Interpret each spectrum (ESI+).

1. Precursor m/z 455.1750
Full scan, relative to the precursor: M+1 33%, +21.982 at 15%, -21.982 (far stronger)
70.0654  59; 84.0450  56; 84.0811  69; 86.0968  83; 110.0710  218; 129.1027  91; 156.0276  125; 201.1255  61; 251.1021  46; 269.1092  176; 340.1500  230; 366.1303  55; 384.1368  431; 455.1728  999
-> Ion formula probably C17H28N4NaO9+. Estimated probability 0.51. Elutes at 4.8 min. CE 32.
Fragment ions: m/z 455.1728 precursor; m/z 384.1368 C14H23N3NaO8+; m/z 366.1303 C16H20N3O7+; m/z 340.1500 C15H22N3O6+; m/z 269.1092 C7H17N4O7+; m/z 251.1021 C12H15N2O4+; m/z 201.1255 C12H18NaO+; m/z 156.0276 C4H7NNaO4+; m/z 129.1027 C6H13N2O+; m/z 110.0710 C5H8N3+; m/z 86.0968 C5H12N+; m/z 84.0811 C5H10N+; m/z 84.0450 C4H6NO+; m/z 70.0654 C4H8N+

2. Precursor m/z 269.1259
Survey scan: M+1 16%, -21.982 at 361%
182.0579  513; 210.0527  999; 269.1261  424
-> Likely Hypaphorine, C[N+](C)(C)C(Cc1c[nH]c2ccccc12)C(=O)O or a close isomer (C14H18N2O2, [M+Na]+). This scan alone may not settle the call. Estimated probability 0.70. Elutes at 4.8 min. CE 32.
Structure candidates, most likely first: Hypaphorine, C[N+](C)(C)C(Cc1c[nH]c2ccccc12)C(=O)O as [M+Na]+, p=33%; 3-(1H-indol-3-yl)-2-(propylamino)propanoic acid, CCCNC(Cc1c[nH]c2ccccc12)C(=O)O as [M+Na]+, p=18%; 3-(1H-indol-3-yl)-2-(propan-2-ylamino)propanoic acid, CC(C)NC(Cc1c[nH]c2ccccc12)C(=O)O as [M+Na]+, p=4%; something else, p=45%
Fragment ions: m/z 269.1261 precursor; m/z 210.0527 C11H9NNaO2+; m/z 182.0579 C10H9NNaO+

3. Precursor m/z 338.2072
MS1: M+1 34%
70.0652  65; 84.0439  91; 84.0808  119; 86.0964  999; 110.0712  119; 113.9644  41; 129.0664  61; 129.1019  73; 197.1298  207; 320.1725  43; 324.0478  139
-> Tentative formulas, best first: C17H28N3O4+, score 0.88. Top candidate: [M+H]+ of C17H27N3O4. If C17H28N3O4+: main product ions: 129.1019 C6H13N2O+, 129.0664 C5H9N2O2+, 110.0712 C5H8N3+, 86.0964 C5H12N+, 84.0808 C5H10N+, 84.0439 C4H6NO+, 70.0652 C4H8N+. Elutes at 4.8 min. CE 32.

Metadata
MS platform: Thermo Q Exactive HF-X Orbitrap
Run type: pooled QC
Sample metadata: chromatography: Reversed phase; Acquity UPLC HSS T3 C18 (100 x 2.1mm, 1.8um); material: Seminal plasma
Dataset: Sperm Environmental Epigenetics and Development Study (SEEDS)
